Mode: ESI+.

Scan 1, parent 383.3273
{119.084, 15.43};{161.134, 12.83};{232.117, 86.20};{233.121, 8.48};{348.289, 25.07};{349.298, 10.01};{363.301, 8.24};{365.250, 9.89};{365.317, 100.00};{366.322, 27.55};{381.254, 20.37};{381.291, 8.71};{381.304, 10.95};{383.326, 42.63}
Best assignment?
Best ion formula, uncertain: C22H43N2O3+. Retention time: 4.9 min.

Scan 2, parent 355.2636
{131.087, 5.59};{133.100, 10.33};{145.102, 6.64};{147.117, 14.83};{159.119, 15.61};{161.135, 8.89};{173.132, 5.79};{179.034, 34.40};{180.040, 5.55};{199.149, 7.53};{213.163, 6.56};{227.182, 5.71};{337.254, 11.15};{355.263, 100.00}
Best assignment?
Ion formula C24H35O2+; adduct and structure open. Retention time: 4.9 min.

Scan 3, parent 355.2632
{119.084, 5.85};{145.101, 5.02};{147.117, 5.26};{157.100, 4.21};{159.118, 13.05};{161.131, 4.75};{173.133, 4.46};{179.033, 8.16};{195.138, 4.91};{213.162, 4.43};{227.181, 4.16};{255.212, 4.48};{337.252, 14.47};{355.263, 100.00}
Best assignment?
Ion formula C24H35O2+; adduct and structure open. Retention time: 5.0 min.

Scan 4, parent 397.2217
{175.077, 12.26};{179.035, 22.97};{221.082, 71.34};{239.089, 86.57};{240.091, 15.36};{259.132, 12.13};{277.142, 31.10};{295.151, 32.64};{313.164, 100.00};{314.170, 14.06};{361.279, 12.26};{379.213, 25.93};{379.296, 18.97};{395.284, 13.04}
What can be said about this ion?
Best ion formula, uncertain: C21H33O7+. This scan alone may not settle the call. Retention time: 5.0 min.

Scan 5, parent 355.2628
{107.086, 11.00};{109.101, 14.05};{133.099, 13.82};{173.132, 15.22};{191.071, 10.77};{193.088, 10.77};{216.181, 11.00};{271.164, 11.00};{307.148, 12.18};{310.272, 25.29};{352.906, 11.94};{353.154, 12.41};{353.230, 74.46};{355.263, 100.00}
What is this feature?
Best ion formula, uncertain: C24H35O2+. Some main peaks are unassigned, so the spectrum may be mixed. Retention time: 5.0 min.

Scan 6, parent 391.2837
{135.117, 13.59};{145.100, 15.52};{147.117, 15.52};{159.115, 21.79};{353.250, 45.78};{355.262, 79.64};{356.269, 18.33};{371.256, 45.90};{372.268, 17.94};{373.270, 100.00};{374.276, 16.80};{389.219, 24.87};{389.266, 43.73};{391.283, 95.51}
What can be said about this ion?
Ion formula C24H39O4+; adduct and structure open. This scan alone may not settle the call. Retention time: 5.1 min.

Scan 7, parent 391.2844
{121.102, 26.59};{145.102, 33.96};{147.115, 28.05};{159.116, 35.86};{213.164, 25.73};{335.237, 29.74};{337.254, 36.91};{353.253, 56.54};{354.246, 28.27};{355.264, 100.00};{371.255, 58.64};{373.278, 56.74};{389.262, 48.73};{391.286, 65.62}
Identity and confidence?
Ion formula C24H39O4+; adduct and structure open. This scan alone may not settle the call. Retention time: 5.1 min.

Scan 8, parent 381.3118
{135.082, 8.92};{145.104, 7.97};{159.118, 7.03};{163.146, 8.92};{346.274, 27.03} = C22H36NO2+;{361.291, 9.05};{363.301, 100.00} = C22H39N2O2+;{364.304, 12.43};{365.314, 12.57};{379.149, 6.76};{379.218, 6.89};{379.247, 8.78};{379.289, 7.97};{381.312, 73.54} = C22H41N2O3+ (precursor)
Which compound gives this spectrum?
Best ion formula, uncertain: C22H41N2O3+. Confidence 0.58. Retention time: 5.1 min.

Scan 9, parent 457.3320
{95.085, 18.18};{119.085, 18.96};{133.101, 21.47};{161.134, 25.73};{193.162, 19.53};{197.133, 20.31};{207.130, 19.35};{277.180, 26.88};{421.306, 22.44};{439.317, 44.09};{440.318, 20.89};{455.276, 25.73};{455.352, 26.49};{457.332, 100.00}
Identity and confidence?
Best ion formula, uncertain: C29H45O4+. Retention time: 5.1 min.

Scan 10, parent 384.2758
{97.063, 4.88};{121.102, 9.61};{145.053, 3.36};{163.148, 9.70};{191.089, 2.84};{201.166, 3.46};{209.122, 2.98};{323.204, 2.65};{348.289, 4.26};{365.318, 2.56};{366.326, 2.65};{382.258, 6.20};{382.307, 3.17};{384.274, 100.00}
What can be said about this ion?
Best ion formula, uncertain: C21H38NO5+. This scan alone may not settle the call. Retention time: 5.1 min.

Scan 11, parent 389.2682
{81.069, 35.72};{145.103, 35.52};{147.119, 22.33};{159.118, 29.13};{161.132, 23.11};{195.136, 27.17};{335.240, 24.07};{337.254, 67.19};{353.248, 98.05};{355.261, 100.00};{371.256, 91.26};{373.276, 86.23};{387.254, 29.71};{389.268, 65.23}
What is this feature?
Ion formula C24H37O4+; adduct and structure open. Retention time: 5.1 min.

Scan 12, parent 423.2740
{130.065, 12.65};{147.116, 6.77} = C11H15+;{293.186, 6.37};{323.235, 6.67} = C23H31O+;{328.146, 4.51};{341.248, 11.27} = C23H33O2+;{351.231, 6.43} = C24H31O2+;{359.255, 5.60};{369.242, 6.32} = C24H33O3+;{387.249, 9.64};{405.264, 74.32} = C24H37O5+;{406.264, 15.08};{407.277, 4.28};{423.275, 100.00} = C24H39O6+ (precursor)
Best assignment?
Likely formula C24H38O6 ([M+H]+, ion C24H39O6+). Confidence 0.70. Retention time: 5.2 min.

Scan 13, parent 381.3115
{123.115, 4.24};{151.076, 7.45} = C9H11O2+;{163.074, 10.84} = C10H11O2+;{165.088, 3.52};{247.209, 4.70};{257.191, 4.49};{275.200, 10.19};{292.228, 11.21} = C18H30NO2+;{343.197, 3.96};{346.274, 32.06} = C22H36NO2+;{347.273, 3.68};{363.301, 60.79} = C22H39N2O2+;{364.307, 13.37};{381.311, 100.00} = C22H41N2O3+ (precursor)
Identity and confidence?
Best ion formula, uncertain: C22H41N2O3+. Confidence 0.82. Retention time: 5.2 min.

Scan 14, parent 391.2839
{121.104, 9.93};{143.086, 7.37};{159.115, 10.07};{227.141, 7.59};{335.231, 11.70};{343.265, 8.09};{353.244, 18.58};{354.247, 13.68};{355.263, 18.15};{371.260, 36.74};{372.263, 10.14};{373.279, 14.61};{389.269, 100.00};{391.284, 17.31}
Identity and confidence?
Ion formula C24H39O4+; adduct and structure open. Retention time: 5.2 min.

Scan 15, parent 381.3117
{151.076, 11.71} = C9H11O2+;{163.074, 4.35};{175.110, 3.71};{247.204, 3.49} = C17H27O+;{257.185, 4.55} = C13H25N2O3+;{275.199, 10.03};{292.227, 8.97} = C18H30NO2+;{346.276, 27.66} = C22H36NO2+;{347.279, 4.71};{363.301, 60.21} = C22H39N2O2+;{364.302, 10.81};{365.310, 3.58};{379.299, 4.78};{381.311, 100.00} = C22H41N2O3+ (precursor)
Identity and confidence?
Best ion formula, uncertain: C22H41N2O3+. Confidence 0.82. Retention time: 5.2 min.

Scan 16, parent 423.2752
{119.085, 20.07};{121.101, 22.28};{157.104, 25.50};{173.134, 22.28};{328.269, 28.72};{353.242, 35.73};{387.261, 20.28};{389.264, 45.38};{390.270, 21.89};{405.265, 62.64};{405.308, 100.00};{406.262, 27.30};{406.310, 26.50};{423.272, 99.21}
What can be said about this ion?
Best ion formula, uncertain: C24H39O6+. This scan alone may not settle the call. Retention time: 5.2 min.

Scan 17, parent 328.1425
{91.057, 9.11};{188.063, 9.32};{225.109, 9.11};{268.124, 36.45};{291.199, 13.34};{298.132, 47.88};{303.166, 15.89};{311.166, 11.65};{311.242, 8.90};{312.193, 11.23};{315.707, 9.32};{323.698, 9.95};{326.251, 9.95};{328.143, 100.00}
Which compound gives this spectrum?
Neutral losses: CH2O to 298.132. Retention time: 5.2 min.

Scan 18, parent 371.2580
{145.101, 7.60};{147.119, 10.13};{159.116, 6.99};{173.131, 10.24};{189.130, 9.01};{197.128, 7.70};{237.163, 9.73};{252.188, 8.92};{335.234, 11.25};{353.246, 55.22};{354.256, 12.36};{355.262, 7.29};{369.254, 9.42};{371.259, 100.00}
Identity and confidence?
Ion formula C24H35O3+; adduct and structure open. Retention time: 5.2 min.

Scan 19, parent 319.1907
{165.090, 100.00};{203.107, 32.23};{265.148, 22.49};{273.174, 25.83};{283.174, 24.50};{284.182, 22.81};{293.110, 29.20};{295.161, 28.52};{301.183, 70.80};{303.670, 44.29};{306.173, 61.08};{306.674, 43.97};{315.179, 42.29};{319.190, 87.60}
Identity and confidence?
Best ion formula, uncertain: C19H27O4+. Some main peaks are unassigned, so the spectrum may be mixed. Retention time: 5.2 min.

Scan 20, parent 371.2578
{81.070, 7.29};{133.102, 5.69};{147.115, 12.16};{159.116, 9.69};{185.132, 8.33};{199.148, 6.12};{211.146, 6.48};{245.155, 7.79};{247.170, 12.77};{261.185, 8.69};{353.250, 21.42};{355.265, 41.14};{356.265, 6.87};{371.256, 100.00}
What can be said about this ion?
Low-mass fragments fit 159.116 C12H15+, 133.102 C10H13+, 81.070 C6H9+. Retention time: 5.3 min.

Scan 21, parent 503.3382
{147.119, 10.90};{159.118, 14.16};{161.131, 12.27};{199.146, 10.27};{221.154, 12.84} = C14H21O2+;{235.169, 16.15} = C15H23O2+;{418.840, 11.24};{421.318, 13.87};{439.321, 32.89} = C29H43O3+;{440.320, 12.10};{467.317, 17.47} = C30H43O4+;{485.324, 100.00} = C30H45O5+;{486.332, 26.15} = C30H46O5+•;{503.338, 21.29} = C30H47O6+ (precursor)
Which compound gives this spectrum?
Ion formula C30H47O6+; adduct and structure open. This scan alone may not settle the call. Confidence 0.97. Retention time: 5.3 min.

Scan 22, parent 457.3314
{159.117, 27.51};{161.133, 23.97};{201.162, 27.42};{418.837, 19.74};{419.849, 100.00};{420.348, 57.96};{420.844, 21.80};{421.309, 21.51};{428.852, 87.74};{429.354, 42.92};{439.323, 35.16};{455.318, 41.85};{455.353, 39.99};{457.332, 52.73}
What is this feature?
Best ion formula, uncertain: C29H45O4+. Some main peaks are unassigned, so the spectrum may be mixed. Retention time: 5.4 min.

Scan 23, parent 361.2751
{119.087, 8.67};{133.102, 12.94} = C10H13+;{135.117, 12.46} = C10H15+;{147.114, 8.20};{159.117, 11.83} = C12H15+;{161.137, 12.30};{175.149, 13.56} = C13H19+;{187.145, 13.72};{281.225, 7.89};{325.251, 34.06} = C23H33O+;{326.261, 12.30} = C23H34O+•;{343.264, 100.00} = C23H35O2+;{344.268, 16.41};{361.275, 18.93} = C23H37O3+ (precursor)
Annotation?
Ion formula C23H37O3+; adduct and structure open. This scan alone may not settle the call. Confidence 0.95. Retention time: 5.4 min.
Candidates for C23H36O3 [M+H]+, with the chance of each: CC12CCC3(OCCO3)C(C)(C)C1=CCC1C2CCC2(C)C(O)CCC12, p=11%; CC12CCC(O)CC1CCC1C2CCC2(C)C(C3COC(=O)C3)CCC12, p=4%; CC(CO)C1CCC2C3CCC4C=C(C(=O)O)CCC4(C)C3CCC12C, p=3%; CC(CC(=O)O)C1CCC2C3CC=C4CC(O)CCC4(C)C3CCC12C, p=3%; not listed, p=79%

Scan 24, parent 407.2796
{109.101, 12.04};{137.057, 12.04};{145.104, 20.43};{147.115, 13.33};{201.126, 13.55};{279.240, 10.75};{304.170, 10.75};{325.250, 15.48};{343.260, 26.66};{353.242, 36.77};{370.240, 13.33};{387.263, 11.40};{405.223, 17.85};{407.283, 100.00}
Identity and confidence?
Low-mass fragments fit 109.101 C8H13+. Retention time: 5.4 min.

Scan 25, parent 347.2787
{81.071, 27.10} = C6H9+;{95.086, 14.70} = C7H11+;{131.085, 9.32} = C10H11+;{135.115, 10.57};{137.134, 10.95};{145.103, 8.26};{187.135, 8.26};{261.222, 17.48} = C18H29O+;{279.232, 100.00} = C18H31O2+;{280.233, 17.38};{297.243, 55.22} = C18H33O3+;{311.257, 22.47} = C19H35O3+;{329.270, 30.25};{330.276, 10.09}
Best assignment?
Likely formula C19H38O5 ([M+H]+, ion C19H39O5+). This scan alone may not settle the call. Confidence 0.77. Retention time: 5.4 min.
Candidates for C19H38O5 [M+H]+, with the chance of each: methyl 11,12,13-trihydroxyoctadecanoate, CCCCCC(O)C(O)C(O)CCCCCCCCCC(=O)OC, p=13%; methyl 9,10,18-trihydroxyoctadecanoate, COC(=O)CCCCCCCC(O)C(O)CCCCCCCCO, p=8%; methyl 10,13,16-trihydroxyoctadecanoate, CCC(O)CCC(O)CCC(O)CCCCCCCCC(=O)OC, p=5%; methyl 9,10,12-trihydroxyoctadecanoate, CCCCCCC(O)CC(O)C(O)CCCCCCCC(=O)OC, p=4%; methyl 9,10,13-trihydroxyoctadecanoate, CCCCCC(O)CCC(O)C(O)CCCCCCCC(=O)OC, p=4%; not listed, p=66%

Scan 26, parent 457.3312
{159.116, 34.28} = C12H15+;{161.133, 31.23} = C12H17+;{163.148, 30.54} = C12H19+;{173.132, 31.91} = C13H17+;{175.146, 30.59};{187.148, 35.03} = C14H19+;{189.164, 40.55} = C14H21+;{233.152, 29.81};{291.196, 33.59} = C18H27O3+;{421.310, 29.39} = C29H41O2+;{439.322, 100.00} = C29H43O3+;{440.322, 31.27};{455.349, 49.73};{457.330, 90.67} = C29H45O4+ (precursor)
Identity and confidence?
Likely formula C29H44O4 ([M+H]+, ion C29H45O4+). Confidence 0.82. Retention time: 5.5 min.

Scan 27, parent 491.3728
{133.101, 31.05} = C10H13+;{147.117, 21.44} = C11H15+;{159.116, 41.28} = C12H15+;{161.134, 19.64};{175.148, 22.39} = C13H19+;{201.164, 20.39} = C15H21+;{231.172, 26.51};{397.310, 60.30} = C27H41O2+;{419.327, 21.96};{437.341, 29.25} = C30H45O2+;{453.340, 21.86};{455.355, 73.58};{471.342, 20.91};{473.364, 100.00} = C30H49O4+
Best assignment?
Likely formula C30H50O5 ([M+H]+, ion C30H51O5+). Confidence 0.87. Retention time: 5.5 min.

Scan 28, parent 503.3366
{145.101, 19.13} = C11H13+;{159.116, 21.48} = C12H15+;{175.148, 16.11} = C13H19+;{199.146, 16.04};{235.169, 17.91} = C15H23O2+;{339.234, 18.63};{421.310, 23.35} = C29H41O2+;{439.321, 31.08} = C29H43O3+;{449.305, 39.04} = C30H41O3+;{467.314, 100.00} = C30H43O4+;{468.317, 25.22};{485.324, 98.58} = C30H45O5+;{486.330, 28.22};{503.339, 29.00} = C30H47O6+ (precursor)
What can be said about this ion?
Likely formula C30H46O6 ([M+H]+, ion C30H47O6+). Class: Prenol lipids. Confidence 0.87. Retention time: 5.5 min.

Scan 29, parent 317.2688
{81.071, 11.84};{83.086, 25.78} = C6H11+;{95.086, 26.39} = C7H11+;{97.101, 32.01} = C7H13+;{111.119, 18.85};{135.118, 11.84} = C10H15+;{147.120, 12.15};{180.103, 16.89};{245.230, 24.45};{263.237, 40.58} = C18H31O+;{281.212, 23.21};{281.248, 100.00} = C18H33O2+;{282.248, 17.14};{299.258, 35.21} = C18H35O3+
Best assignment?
[M+H]+ of C18H36O4; a weak lead is 10,12-dihydroxyoctadecanoic acid, CCCCCCC(O)CC(O)CCCCCCCCC(=O)O or something close to it. Class: Fatty Acyls. Confidence 0.50. Retention time: 5.6 min.
Candidates for C18H36O4 [M+H]+, with the chance of each: 9,10-Dihydroxystearic acid, CCCCCCCCC(O)C(O)CCCCCCCC(=O)O, p=11%; 10,13-dihydroxyoctadecanoic acid, CCCCCC(O)CCC(O)CCCCCCCCC(=O)O, p=8%; 8,11-dihydroxyoctadecanoic acid, CCCCCCCC(O)CCC(O)CCCCCCC(=O)O, p=6%; 10,12-dihydroxyoctadecanoic acid, CCCCCCC(O)CC(O)CCCCCCCCC(=O)O, p=6%; 9,12-dihydroxy stearic acid, CCCCCCC(O)CCC(O)CCCCCCCC(=O)O, p=5%; not listed, p=64%

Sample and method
Instrument: maXis
Run type: pooled QC
Dataset: CalTech murine model autism study
Keywords: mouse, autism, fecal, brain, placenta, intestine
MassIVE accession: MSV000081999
